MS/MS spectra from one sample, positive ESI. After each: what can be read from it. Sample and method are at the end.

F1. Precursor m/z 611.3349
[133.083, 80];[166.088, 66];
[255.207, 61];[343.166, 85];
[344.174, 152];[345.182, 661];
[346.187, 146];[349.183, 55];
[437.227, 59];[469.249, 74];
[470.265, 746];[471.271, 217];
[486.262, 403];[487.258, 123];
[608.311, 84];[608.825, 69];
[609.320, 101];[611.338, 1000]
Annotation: Tentative composition C34H52KO7+. Another ion of the same compound would help confirm this. (p = 0.67). Eluted at 124 s.
Annotated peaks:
  343.166: C19H28KO3+
  345.182: C19H30KO3+
  437.227: C22H38KO6+
  611.338: C34H52KO7+ precursor

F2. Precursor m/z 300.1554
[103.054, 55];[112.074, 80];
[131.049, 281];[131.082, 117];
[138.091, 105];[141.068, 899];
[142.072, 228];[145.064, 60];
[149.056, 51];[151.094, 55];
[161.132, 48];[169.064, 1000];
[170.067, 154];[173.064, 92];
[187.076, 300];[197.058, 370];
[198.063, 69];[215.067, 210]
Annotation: Tentatively O=C(C=CC=CC=Cc1ccc(O)c(O)c1)N1CCCCC1 or a related isomer (C18H21NO3, [M+H]+). (p = 0.52). Eluted at 196 s.
Structure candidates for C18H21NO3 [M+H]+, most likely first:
  O=C(C=CC=CC=Cc1ccc(O)c(O)c1)N1CCCCC1: 0.41
  not listed: 0.59
Annotated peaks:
  103.054: C8H7+
  112.074: C6H10NO+
  131.049: C9H7O+
  138.091: C8H12NO+
  141.068: C11H9+
  145.064: C10H9O+
  161.132: C12H17+
  169.064: C12H9O+
  187.076: C12H11O2+
  197.058: C13H9O2+

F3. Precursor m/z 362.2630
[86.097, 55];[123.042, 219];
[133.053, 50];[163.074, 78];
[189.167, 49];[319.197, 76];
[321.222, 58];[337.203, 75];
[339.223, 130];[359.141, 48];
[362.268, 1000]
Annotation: Tentative composition C20H37NNaO3+. Another ion of the same compound would help confirm this. Eluted at 330 s.

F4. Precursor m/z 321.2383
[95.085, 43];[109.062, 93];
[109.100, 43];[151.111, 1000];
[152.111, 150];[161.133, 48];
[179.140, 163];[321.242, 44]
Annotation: Tentative composition C20H33O3+. (p = 0.59). Eluted at 356 s.
Annotated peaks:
  95.085: C7H11+
  109.100: C8H13+
  151.111: C10H15O+
  161.133: C12H17+
  321.242: C20H33O3+ precursor

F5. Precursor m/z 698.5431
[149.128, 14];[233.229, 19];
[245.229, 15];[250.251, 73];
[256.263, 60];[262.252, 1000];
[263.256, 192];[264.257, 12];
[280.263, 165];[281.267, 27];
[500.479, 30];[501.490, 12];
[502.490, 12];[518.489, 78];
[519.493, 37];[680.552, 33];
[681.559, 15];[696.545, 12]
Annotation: Tentative composition C42H74NaO6+. The selected precursor is its M+1 isotope peak. Eluted at 769 s.

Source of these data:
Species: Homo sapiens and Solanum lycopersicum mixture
Mass spectrometer: maXis
Preparation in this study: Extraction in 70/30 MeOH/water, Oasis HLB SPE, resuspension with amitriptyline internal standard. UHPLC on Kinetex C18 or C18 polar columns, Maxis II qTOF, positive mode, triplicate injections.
Run details: extract: 70/30 methanol/water, SPE Oasis HLB; material: mixture of human serum (NIST SRM 1950), human fecal extracts and tomato seedling extract; serum percent: 0
Data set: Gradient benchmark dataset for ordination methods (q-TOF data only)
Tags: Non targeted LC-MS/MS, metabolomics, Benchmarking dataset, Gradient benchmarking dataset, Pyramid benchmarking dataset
